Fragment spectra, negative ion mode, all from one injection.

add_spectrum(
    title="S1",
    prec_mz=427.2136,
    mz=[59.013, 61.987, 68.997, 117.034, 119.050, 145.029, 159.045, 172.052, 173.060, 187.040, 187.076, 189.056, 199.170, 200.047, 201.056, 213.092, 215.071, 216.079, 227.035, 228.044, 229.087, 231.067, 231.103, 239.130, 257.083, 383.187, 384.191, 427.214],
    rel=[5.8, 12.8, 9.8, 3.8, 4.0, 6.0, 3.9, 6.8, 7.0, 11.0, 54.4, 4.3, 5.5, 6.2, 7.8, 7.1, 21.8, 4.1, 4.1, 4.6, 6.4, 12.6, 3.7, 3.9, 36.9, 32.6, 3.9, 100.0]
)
Formula candidates: C25H31O6- 0.36. Collision energy 27.5.

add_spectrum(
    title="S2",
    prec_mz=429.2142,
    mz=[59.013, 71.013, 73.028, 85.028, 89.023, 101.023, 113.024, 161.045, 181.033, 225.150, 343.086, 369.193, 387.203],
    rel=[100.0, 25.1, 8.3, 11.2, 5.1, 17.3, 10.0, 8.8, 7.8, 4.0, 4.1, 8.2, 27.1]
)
Precursor loses C2H2O to 387.203. Formula candidates: C22H29N4O5- 0.43. Collision energy 27.5.

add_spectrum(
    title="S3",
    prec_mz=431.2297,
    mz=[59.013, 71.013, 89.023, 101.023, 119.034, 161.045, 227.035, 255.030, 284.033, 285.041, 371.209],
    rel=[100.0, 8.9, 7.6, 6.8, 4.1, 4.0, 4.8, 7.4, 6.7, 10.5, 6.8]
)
Formula candidates: C22H31N4O5- 0.31. Collision energy 27.5.

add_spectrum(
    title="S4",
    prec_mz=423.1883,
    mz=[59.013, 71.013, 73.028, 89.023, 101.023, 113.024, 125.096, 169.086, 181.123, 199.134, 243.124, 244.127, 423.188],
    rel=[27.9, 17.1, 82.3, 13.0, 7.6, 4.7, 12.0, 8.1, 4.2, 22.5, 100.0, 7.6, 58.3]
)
Formula candidates: C19H27N4O7- 0.25. Collision energy 27.5.

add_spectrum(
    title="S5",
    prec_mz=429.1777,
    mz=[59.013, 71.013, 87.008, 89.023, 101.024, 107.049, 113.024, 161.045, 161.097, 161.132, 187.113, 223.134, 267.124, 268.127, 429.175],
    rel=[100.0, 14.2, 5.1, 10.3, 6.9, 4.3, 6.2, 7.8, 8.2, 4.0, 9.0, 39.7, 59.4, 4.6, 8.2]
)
Precursor loses C6H10O5 to 267.124. Formula candidates: C21H25N4O6- 0.42. Collision energy 27.5.

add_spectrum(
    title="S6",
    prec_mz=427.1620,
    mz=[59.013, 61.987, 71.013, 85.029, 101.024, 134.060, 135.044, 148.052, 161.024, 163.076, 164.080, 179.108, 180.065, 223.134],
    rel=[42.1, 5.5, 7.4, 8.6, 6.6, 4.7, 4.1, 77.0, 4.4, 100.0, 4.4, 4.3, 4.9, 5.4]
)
Formula candidates: C21H23N4O6- 0.40. Collision energy 27.5.

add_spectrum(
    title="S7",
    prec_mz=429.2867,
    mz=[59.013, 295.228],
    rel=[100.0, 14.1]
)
Formula candidates: C24H37N4O3- 0.37. Collision energy 27.5.

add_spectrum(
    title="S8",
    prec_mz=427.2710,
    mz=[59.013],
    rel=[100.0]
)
Formula candidates: C24H35N4O3- 0.14. Collision energy 27.5.

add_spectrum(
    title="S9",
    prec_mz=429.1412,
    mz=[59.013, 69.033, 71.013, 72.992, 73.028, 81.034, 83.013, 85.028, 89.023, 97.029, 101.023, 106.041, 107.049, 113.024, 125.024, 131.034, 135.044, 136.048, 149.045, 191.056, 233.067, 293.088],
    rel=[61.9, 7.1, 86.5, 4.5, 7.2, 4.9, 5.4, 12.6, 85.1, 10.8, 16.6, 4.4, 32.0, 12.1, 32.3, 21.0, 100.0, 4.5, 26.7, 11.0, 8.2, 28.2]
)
Formula candidates: C20H21N4O7- 0.37. Collision energy 27.5.

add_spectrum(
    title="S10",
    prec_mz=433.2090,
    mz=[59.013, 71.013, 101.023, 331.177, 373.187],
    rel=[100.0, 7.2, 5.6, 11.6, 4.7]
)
Ion formula C20H33O10-; adduct and structure open. Collision energy 27.5.

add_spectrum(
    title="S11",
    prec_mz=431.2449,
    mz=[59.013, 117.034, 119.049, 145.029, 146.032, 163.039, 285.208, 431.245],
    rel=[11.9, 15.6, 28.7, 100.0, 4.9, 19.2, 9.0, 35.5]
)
Unknown. Collision energy 27.5.

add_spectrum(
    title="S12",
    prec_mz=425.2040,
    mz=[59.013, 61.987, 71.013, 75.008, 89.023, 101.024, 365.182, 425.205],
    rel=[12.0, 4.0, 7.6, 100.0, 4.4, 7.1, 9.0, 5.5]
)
Formula candidates: C19H29N4O7- 0.15. Collision energy 27.5.

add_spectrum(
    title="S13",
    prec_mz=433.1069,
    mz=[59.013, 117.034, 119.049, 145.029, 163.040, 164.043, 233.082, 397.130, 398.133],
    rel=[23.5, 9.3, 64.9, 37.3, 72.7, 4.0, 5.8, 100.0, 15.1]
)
Precursor loses HCl to 397.130. Formula candidates: C23H18ClN4O3- 0.11. Collision energy 27.5.

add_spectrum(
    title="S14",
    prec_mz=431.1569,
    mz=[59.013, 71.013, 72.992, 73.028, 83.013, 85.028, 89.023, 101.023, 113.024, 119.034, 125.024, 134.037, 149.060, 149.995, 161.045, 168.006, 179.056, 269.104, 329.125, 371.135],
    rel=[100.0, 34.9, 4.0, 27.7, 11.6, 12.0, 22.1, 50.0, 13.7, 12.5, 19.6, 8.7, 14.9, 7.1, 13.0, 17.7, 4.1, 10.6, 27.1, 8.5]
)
Precursor loses C6H10O5 to 269.104. Formula candidates: C20H23N4O7- 0.37. Collision energy 27.5.

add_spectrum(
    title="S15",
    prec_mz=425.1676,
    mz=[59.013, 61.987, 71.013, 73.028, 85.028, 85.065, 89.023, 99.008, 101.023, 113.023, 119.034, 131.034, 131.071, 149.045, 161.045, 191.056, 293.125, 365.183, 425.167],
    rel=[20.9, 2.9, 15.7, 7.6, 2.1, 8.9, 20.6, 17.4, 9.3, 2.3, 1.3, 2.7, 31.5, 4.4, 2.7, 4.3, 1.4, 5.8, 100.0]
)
Formula candidates: C18H25N4O8- 0.25. Collision energy 27.5.

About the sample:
Study organism: Michelia maudiae
Acquired on: Q Exactive
Data set: Reference metabolome of Michelia maudiae, several tissues, redundant spectra removed
